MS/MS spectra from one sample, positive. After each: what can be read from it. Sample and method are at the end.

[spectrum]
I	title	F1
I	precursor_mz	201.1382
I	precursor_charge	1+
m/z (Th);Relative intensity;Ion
54.4875;20;
60.2069;23;
161.6374;23;
163.0554;21;
186.1154;100;C12H14N2+•
-> Ion C13H17N2+, likely [M+H]+ of C13H16N2; structure open. This scan alone may not settle the call. RT = 68 s Collision energy 50.

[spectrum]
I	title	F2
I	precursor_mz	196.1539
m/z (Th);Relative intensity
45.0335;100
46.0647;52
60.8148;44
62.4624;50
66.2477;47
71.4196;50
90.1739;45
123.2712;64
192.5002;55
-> Tentative composition C8H22NO4+. Some main peaks are unassigned, so the spectrum may be mixed. RT = 68 s Collision energy 50.

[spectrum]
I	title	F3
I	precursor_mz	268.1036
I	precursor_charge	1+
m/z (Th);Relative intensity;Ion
58.0261;25;
77.9278;27;
115.0616;27;
136.0621;100;C5H6N5+
226.1091;27;
-> Tentative composition C10H14N5O4+. RT = 68 s Collision energy 50.
Candidates for C10H13N5O4 [M+H]+, with the chance of each: 2-(hydroxymethyl)-5-(2-imino-1H-purin-9-yl)oxolane-3,4-diol, N=c1nc2c(c[nH]1)ncn2C1OC(CO)C(O)C1O, p=0.25; 2-(6-aminopurin-9-yl)oxane-3,4,5-triol, Nc1ncnc2c1ncn2C1OCC(O)C(O)C1O, p=0.04; Nc1nncc2c1ncn2C1OC(CO)C(O)C1O, p=0.04; Adenosine, Nc1ncnc2c1ncn2C1OC(CO)C(O)C1O, p=0.04; none of these, p=0.63

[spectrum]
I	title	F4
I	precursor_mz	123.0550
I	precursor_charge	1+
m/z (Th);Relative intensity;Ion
56.0376;1;
76.0941;1;
78.0335;1;C5H4N+ (CH3NO lost)
80.0494;19;C5H6N+ (HNCO lost)
96.0443;5;C5H6NO+ (HCN lost)
106.0288;1;C6H4NO+ (NH3 lost)
123.0552;100;C6H7N2O+ precursor
-> [M+H]+ of C6H6N2O; probably Nicotinamide, NC(=O)c1cccnc1 or a near isomer. Likely class: Pyridines and derivatives. RT = 68 s Collision energy 50.
Candidates for C6H6N2O [M+H]+, with the chance of each: Nicotinamide, NC(=O)c1cccnc1, p=0.45; none of these, p=0.55

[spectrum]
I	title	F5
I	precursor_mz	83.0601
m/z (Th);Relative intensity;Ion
42.0338;100;C2H4N+ (C2H3N lost)
46.1088;2;
55.3484;3;
68.4256;3;
83.0602;35;C4H7N2+ precursor
-> Ion formula C4H7N2+; adduct and structure open. This scan alone may not settle the call. RT = 69 s Collision energy 50.

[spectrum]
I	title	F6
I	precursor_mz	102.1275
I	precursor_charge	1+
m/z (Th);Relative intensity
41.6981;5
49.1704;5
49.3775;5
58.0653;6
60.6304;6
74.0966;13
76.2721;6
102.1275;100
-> Ion C6H16N+, likely [M+H]+ of C6H15N; structure open. RT = 69 s Collision energy 50.

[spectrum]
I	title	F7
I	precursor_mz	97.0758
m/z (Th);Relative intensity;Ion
42.0337;6;C2H4N+ (C3H5N lost)
69.0446;49;C3H5N2+ (C2H4 lost)
70.0656;5;C4H8N+ (HCN lost)
97.0760;100;C5H9N2+ precursor
-> Ion C5H9N2+, likely [M+H]+ of C5H8N2; structure open. The spectrum may be mixed. RT = 69 s Collision energy 50.

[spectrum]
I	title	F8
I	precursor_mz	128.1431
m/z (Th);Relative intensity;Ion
46.0651;47;C2H8N+ (C6H10 lost)
55.0544;55;C4H7+ (C4H11N lost)
82.0652;100;
128.1435;69;C8H18N+ precursor
-> Ion C8H18N+, likely [M+H]+ of C8H17N; structure open. Likely class: Organonitrogen compounds. RT = 69 s Collision energy 50.
Candidates for C8H17N [M+H]+, with the chance of each: N,N-Dimethylcyclohexanamine, CN(C)C1CCCCC1, p=0.25; N-Ethylcyclohexylamine, CCNC1CCCCC1, p=0.07; none of these, p=0.68

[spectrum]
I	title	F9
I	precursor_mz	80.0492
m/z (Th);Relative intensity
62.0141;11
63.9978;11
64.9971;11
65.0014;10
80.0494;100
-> Tentative composition C5H6N+. This scan alone may not settle the call. The spectrum may be mixed. RT = 69 s Collision energy 50.

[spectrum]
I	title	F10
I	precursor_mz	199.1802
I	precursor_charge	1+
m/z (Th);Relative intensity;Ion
59.6353;19;
65.2876;17;
74.0964;100;C4H12N+
101.6936;18;
189.7697;20;
-> Ion C11H23N2O+, likely [M+H]+ of C11H22N2O; structure open. Likely class: Organic carbonic acids and derivatives. This scan alone may not settle the call. RT = 70 s Collision energy 50.
Candidates for C11H22N2O [M+H]+, with the chance of each: 3-cyclohexyl-1,1-diethylurea, CCN(CC)C(=O)NC1CCCCC1, p=0.37; none of these, p=0.63

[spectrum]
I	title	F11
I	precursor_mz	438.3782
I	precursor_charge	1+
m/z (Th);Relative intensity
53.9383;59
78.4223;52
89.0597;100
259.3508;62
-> Ion formula C23H52NO6+; adduct and structure open. This scan alone may not settle the call. Some main peaks are unassigned, so the spectrum may be mixed. RT = 70 s Collision energy 50.

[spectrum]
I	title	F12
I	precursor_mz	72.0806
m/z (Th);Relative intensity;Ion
44.0495;22;C2H6N+ (C2H4 lost)
45.2419;14;
48.0738;12;
55.0544;27;C4H7+ (NH3 lost)
61.6064;13;
72.0807;100;C4H10N+ precursor
-> Ion C4H10N+, likely [M+H]+ of C4H9N; structure open. RT = 70 s Collision energy 50.
Candidates for C4H9N [M+H]+, with the chance of each: Pyrrolidine, C1CCNC1, p=0.18; none of these, p=0.82

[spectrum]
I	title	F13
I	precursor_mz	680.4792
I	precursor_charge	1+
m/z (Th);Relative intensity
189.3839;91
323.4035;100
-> Tentative composition C42H67NO4P+. This ion alone may not settle the call. Some main peaks are unassigned, so the spectrum may be mixed. RT = 70 s Collision energy 50.

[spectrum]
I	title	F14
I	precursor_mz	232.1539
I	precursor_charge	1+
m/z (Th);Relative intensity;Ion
65.4013;12;
85.0282;100;C4H5O2+
130.8587;10;
161.5416;10;
-> Ion formula C11H22NO4+; adduct and structure open. This scan alone may not settle the call. RT = 70 s Collision energy 50.

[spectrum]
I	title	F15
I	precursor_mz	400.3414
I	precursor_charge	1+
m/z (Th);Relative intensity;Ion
51.9313;10;
54.7707;12;
57.2066;15;
85.0284;100;C4H5O2+
115.4482;11;
156.2069;12;
191.2779;13;
400.3389;21;C23H46NO4+ precursor
-> Ion formula C23H46NO4+; adduct and structure open. This scan alone may not settle the call. RT = 71 s Collision energy 50.

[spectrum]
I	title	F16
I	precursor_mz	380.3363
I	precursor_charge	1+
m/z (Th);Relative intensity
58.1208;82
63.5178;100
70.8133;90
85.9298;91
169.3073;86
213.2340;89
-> Tentative composition C20H46NO5+. This ion alone may not settle the call. Some main peaks are unassigned, so the spectrum may be mixed. RT = 71 s Collision energy 50.

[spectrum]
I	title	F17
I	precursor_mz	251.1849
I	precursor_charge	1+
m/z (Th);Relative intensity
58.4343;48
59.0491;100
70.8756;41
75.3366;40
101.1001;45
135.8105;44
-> Tentative composition C12H27O5+. This scan alone may not settle the call. Some main peaks are unassigned, so the spectrum may be mixed. RT = 71 s Collision energy 50.

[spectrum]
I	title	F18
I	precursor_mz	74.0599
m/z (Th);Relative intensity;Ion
46.0651;100;C2H8N+ (CO lost)
57.0699;6;
74.0601;11;C3H8NO+ precursor
-> Ion C3H8NO+, likely [M+H]+ of C3H7NO; structure open. The spectrum may be mixed. RT = 71 s Collision energy 50.
Candidates for C3H7NO [M+H]+, with the chance of each: Dimethylformamide, CN(C)C=O, p=0.49; N-Methylacetamide, CNC(C)=O, p=0.11; none of these, p=0.40

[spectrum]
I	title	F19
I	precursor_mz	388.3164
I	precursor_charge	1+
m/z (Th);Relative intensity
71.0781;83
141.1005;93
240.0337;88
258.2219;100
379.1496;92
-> Tentative composition C20H42N3O4+. This ion alone may not settle the call. Some main peaks are unassigned, so the spectrum may be mixed. RT = 71 s Collision energy 50.

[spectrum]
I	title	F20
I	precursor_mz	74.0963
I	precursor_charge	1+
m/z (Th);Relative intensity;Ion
42.0338;1;
46.0650;11;C2H8N+ (C2H4 lost)
57.0699;1;C4H9+ (NH3 lost)
74.0964;100;C4H12N+ precursor
-> Ion formula C4H12N+; adduct and structure open. Likely class: Organonitrogen compounds. RT = 71 s Collision energy 50.

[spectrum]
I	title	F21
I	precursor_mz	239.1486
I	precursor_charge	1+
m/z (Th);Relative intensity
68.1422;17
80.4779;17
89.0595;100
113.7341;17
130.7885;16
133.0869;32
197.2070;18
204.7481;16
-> Ion formula C10H23O6+; adduct and structure open. RT = 71 s Collision energy 50.

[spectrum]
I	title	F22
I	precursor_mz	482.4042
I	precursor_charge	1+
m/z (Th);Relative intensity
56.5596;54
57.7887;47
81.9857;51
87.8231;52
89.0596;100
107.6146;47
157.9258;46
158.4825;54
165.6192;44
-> Tentative composition C25H56NO7+. This scan alone may not settle the call. Some main peaks are unassigned, so the spectrum may be mixed. RT = 72 s Collision energy 50.

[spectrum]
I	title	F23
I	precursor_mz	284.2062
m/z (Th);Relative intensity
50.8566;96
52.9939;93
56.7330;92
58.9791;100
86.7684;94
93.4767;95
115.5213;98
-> Tentative composition C12H30NO6+. This scan alone may not settle the call. Some main peaks are unassigned, so the spectrum may be mixed. RT = 72 s Collision energy 50.

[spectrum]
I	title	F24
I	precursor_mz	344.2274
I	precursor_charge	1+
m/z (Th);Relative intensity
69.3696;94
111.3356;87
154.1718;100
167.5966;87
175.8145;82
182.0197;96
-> Tentative composition C14H34NO8+. This scan alone may not settle the call. Some main peaks are unassigned, so the spectrum may be mixed. RT = 72 s Collision energy 50.

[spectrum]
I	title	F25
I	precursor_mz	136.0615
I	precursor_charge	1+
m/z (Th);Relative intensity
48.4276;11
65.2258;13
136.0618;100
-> Ion formula C5H6N5+; adduct and structure open. This scan alone may not settle the call. RT = 72 s Collision energy 50.

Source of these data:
Organism: Homo sapiens (uninfected)
MS platform: Thermo Orbitrap Exploris 240
Treatment: vehicle (DMSO)
Time: 12 h
Material: red blood cells
Health: uninfected
This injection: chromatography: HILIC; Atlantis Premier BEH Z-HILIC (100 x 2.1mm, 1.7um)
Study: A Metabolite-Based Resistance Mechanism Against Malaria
